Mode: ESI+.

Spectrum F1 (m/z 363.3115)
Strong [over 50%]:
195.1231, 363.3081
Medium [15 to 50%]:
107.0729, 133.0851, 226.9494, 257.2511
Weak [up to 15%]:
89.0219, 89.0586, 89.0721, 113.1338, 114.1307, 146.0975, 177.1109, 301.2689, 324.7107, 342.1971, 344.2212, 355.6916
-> [M+H]+ of C20H42O5; a weak lead is 3,6,9,12-Tetraoxatetracosan-1-ol, CCCCCCCCCCCCOCCOCCOCCOCCO or something close to it. Eluted at 6.7 min.

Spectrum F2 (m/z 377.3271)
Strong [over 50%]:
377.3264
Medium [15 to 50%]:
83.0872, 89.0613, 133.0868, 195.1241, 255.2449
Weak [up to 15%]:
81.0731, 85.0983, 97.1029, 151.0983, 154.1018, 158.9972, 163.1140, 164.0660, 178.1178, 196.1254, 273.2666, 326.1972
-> Best ion formula, uncertain: C21H45O5+. A better scan would help confirm this. Eluted at 7.1 min.

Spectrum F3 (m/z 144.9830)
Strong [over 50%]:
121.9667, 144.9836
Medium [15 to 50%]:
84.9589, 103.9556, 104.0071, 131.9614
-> Reads as inorganic or metal-containing ion. Confidence 0.80. Eluted at 7.1 min.

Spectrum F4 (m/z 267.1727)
Strong [over 50%]:
98.9850 [H4O4P+], 155.0475 [C4H12O4P+]
Medium [15 to 50%]:
211.1117
Weak [up to 15%]:
82.0707, 99.9932, 104.1085, 112.9960, 123.1204, 125.0268, 145.1080, 155.1088, 155.1435 [C10H19O+], 173.0570, 185.0337, 194.1330, 235.1216, 251.2093, 265.1780
-> Likely Tributyl phosphate, CCCCOP(=O)(OCCCC)OCCCC or a close isomer (C12H27O4P, [M+H]+). Likely class: Organic phosphoric acids and derivatives. Confidence 0.77. Eluted at 5.9 min.
Structure candidates for C12H27O4P [M+H]+, most likely first: Tributyl phosphate, CCCCOP(=O)(OCCCC)OCCCC: 32%; Triisobutyl phosphate, CC(C)COP(=O)(OCC(C)C)OCC(C)C: 6%; butyl ditert-butyl phosphate, CCCCOP(=O)(OC(C)(C)C)OC(C)(C)C: 4%; something else: 58%

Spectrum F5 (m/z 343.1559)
Strong [over 50%]:
163.0765 [C10H11O2+]
Medium [15 to 50%]:
105.0338 [C7H5O+]
Weak [up to 15%]:
106.0378, 164.0798, 165.0808
-> Tentatively Di(propylene glycol) dibenzoate, CC(COCC(C)OC(=O)c1ccccc1)OC(=O)c1ccccc1 (C20H22O5, [M+H]+). Likely class: Benzene and substituted derivatives. Confidence 0.61. Eluted at 6.2 min.
Structure candidates for C20H22O5 [M+H]+, most likely first: Di(propylene glycol) dibenzoate, CC(COCC(C)OC(=O)c1ccccc1)OC(=O)c1ccccc1: 61%; 2-(2-benzoyloxypropoxy)propyl benzoate, CC(COC(=O)c1ccccc1)OCC(C)OC(=O)c1ccccc1: 11%; 3-(3-benzoyloxypropoxy)propyl benzoate, O=C(OCCCOCCCOC(=O)c1ccccc1)c1ccccc1: 10%; 2-(1-benzoyloxypropan-2-yloxy)propyl benzoate, CC(COC(=O)c1ccccc1)OC(C)COC(=O)c1ccccc1: 9%; something else: 9%

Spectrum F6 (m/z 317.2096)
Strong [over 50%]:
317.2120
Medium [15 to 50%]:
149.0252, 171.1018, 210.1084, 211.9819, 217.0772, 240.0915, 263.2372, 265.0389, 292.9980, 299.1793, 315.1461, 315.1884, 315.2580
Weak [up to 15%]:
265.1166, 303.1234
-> Best ion formula, uncertain: C18H30NaO3+. This ion alone may not settle the call. Much of the strong signal is not assigned to this ion. Eluted at 6.3 min.

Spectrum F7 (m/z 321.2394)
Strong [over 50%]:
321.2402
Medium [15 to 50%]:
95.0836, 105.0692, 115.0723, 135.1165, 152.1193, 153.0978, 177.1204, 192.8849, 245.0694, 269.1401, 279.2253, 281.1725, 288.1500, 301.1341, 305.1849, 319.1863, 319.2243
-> Best ion formula, uncertain: C18H34NaO3+. This ion alone may not settle the call. Eluted at 6.1 min.

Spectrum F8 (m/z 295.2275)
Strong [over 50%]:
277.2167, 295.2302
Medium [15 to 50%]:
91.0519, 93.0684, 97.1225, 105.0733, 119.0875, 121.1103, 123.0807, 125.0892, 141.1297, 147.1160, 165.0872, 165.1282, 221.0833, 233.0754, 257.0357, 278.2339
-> Composition C18H31O3+; not identified further. Much of the strong signal is not assigned to this ion. Eluted at 6.3 min.

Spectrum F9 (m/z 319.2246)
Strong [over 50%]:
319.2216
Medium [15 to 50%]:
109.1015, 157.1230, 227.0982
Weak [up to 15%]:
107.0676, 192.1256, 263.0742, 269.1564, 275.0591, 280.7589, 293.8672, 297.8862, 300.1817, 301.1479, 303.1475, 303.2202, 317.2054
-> Best ion formula, uncertain: C18H32NaO3+. This ion alone may not settle the call. Eluted at 6.4 min.

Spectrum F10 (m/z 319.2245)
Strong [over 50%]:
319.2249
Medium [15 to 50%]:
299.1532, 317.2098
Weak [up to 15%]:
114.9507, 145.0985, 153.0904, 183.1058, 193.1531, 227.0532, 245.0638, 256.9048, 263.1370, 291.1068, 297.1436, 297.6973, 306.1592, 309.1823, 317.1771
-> Best ion formula, uncertain: C18H32NaO3+. This ion alone may not settle the call. Eluted at 6.4 min.

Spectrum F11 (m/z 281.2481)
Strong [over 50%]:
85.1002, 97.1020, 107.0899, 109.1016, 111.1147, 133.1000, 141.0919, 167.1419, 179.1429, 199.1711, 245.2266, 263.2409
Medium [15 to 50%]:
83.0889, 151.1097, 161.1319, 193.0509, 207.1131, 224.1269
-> Best ion formula, uncertain: C18H33O2+. Much of the strong signal is not assigned to this ion. Eluted at 6.3 min.

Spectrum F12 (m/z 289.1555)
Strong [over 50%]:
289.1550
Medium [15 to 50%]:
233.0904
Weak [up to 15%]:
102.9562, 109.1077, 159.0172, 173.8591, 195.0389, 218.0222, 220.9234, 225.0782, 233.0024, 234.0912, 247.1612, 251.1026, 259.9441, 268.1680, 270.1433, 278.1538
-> Best ion formula, uncertain: C12H27NaO4P+. A better scan would help confirm this. Eluted at 5.9 min.

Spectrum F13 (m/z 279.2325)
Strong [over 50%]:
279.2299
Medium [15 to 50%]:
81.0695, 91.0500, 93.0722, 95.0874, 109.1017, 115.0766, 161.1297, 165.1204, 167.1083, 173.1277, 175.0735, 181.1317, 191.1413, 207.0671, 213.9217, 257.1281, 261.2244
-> Best ion formula, uncertain: C18H31O2+. Much of the strong signal is not assigned to this ion. Eluted at 6.0 min.

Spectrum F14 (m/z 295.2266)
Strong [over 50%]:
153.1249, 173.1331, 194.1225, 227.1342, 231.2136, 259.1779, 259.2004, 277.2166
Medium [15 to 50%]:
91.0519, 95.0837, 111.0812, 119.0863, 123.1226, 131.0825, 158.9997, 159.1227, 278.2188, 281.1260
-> Best ion formula, uncertain: C18H31O3+. Much of the strong signal is not assigned to this ion. Eluted at 6.3 min.

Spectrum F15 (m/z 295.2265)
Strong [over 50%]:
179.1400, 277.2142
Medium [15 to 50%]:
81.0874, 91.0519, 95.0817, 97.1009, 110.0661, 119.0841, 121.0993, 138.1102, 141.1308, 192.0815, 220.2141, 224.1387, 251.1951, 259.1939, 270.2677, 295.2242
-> Best ion formula, uncertain: C18H31O3+. Much of the strong signal is not assigned to this ion. Eluted at 6.2 min.

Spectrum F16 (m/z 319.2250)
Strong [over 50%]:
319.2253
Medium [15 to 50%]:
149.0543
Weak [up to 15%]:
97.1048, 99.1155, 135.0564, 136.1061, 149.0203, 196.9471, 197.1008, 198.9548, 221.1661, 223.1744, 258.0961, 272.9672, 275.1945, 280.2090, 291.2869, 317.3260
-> Best ion formula, uncertain: C18H32NaO3+. This ion alone may not settle the call. Eluted at 6.6 min.

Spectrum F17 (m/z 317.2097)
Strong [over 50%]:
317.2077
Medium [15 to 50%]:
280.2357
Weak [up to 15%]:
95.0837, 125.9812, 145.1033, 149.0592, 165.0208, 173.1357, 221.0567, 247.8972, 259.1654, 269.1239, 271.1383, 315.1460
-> Best ion formula, uncertain: C18H30NaO3+. This ion alone may not settle the call. Eluted at 6.2 min.

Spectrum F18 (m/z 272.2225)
Strong [over 50%]:
90.0535 [C3H8NO2+]
Medium [15 to 50%]:
109.1015 [C8H13+], 129.0871, 157.1579 [C10H21O+], 201.1080, 217.1943, 255.2264
Weak [up to 15%]:
136.1177, 184.1873, 198.0154, 211.1017, 237.9283, 253.0785
-> Likely formula C15H29NO3 ([M+H]+, ion C15H30NO3+). Likely class: Carboxylic acids and derivatives. Confidence 0.77. Eluted at 5.9 min.
Structure candidates for C15H29NO3 [M+H]+, most likely first: N-Dodecanoyl-N-methylglycine, CCCCCCCCCCCC(=O)N(C)CC(=O)O: 44%; something else: 56%

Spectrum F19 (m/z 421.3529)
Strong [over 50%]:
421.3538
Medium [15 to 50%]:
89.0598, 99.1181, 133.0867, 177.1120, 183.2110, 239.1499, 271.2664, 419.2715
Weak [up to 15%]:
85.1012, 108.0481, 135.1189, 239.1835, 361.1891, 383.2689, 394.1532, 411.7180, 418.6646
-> Likely formula C23H48O6 ([M+H]+, ion C23H49O6+). Eluted at 7.1 min.

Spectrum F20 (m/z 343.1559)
Strong [over 50%]:
163.0760 [C10H11O2+]
Medium [15 to 50%]:
105.0337 [C7H5O+]
Weak [up to 15%]:
114.0520, 125.0936, 142.0461, 151.1169, 154.1263, 164.0782, 165.0835, 209.0393, 224.0999, 240.2609, 243.2129, 282.1979, 303.1612, 325.2774, 327.1925, 341.1962
-> Tentatively Di(propylene glycol) dibenzoate, CC(COCC(C)OC(=O)c1ccccc1)OC(=O)c1ccccc1 (C20H22O5, [M+H]+). A better scan would help confirm this. Confidence 0.52. Eluted at 6.0 min.
Structure candidates for C20H22O5 [M+H]+, most likely first: Di(propylene glycol) dibenzoate, CC(COCC(C)OC(=O)c1ccccc1)OC(=O)c1ccccc1: 52%; 2-(2-benzoyloxypropoxy)propyl benzoate, CC(COC(=O)c1ccccc1)OCC(C)OC(=O)c1ccccc1: 6%; 3-(3-benzoyloxypropoxy)propyl benzoate, O=C(OCCCOCCCOC(=O)c1ccccc1)c1ccccc1: 5%; something else: 37%

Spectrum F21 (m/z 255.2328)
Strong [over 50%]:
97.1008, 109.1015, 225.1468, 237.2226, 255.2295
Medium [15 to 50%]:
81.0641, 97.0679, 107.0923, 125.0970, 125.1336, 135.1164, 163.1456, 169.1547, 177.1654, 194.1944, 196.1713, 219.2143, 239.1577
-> Composition C16H31O2+; not identified further. Eluted at 5.9 min.

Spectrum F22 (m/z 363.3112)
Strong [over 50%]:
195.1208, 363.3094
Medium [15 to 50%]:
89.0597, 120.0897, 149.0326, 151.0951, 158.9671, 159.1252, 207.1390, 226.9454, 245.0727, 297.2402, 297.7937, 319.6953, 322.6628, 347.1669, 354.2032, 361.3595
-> Composition C20H43O5+; not identified further. A better scan would help confirm this. Eluted at 6.8 min.

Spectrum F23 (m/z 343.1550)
Strong [over 50%]:
163.0758 [C10H11O2+]
Medium [15 to 50%]:
164.0803, 327.2931
Weak [up to 15%]:
105.0318 [C7H5O+], 111.1210, 111.1377, 155.1064 [C9H15O2+], 163.1022, 165.1383, 181.1264, 219.8096, 233.1969, 237.1400, 291.2698, 309.2814, 310.1664, 327.2014, 341.1628
-> [M+H]+ of C20H22O5; a weak lead is Di(propylene glycol) dibenzoate, CC(COCC(C)OC(=O)c1ccccc1)OC(=O)c1ccccc1 or something close to it. Confidence 0.57. Eluted at 6.1 min.
Structure candidates for C20H22O5 [M+H]+, most likely first: Di(propylene glycol) dibenzoate, CC(COCC(C)OC(=O)c1ccccc1)OC(=O)c1ccccc1: 43%; something else: 57%

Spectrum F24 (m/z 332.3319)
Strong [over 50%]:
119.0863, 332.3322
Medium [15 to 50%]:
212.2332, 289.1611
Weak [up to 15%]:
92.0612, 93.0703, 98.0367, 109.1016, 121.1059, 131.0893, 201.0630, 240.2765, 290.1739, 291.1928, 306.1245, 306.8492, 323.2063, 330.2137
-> Best ion formula, uncertain: C23H42N+. A better scan would help confirm this. Eluted at 6.1 min.

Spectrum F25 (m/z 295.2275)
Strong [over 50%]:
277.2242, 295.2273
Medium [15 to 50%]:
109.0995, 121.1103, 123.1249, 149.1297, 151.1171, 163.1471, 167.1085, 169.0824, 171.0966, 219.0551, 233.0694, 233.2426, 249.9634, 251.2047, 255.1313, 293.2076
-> Best ion formula, uncertain: C18H31O3+. A better scan would help confirm this. Much of the strong signal is not assigned to this ion. Eluted at 6.3 min.

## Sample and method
Organism or sample type: Homo sapiens
Acquired on: maXis
Sample metadata: method: maXis Impact, ESI positive; material: phone surface swab; time: 4 months after first collection (Time2); extract: ethanol-water (1:1)
Project: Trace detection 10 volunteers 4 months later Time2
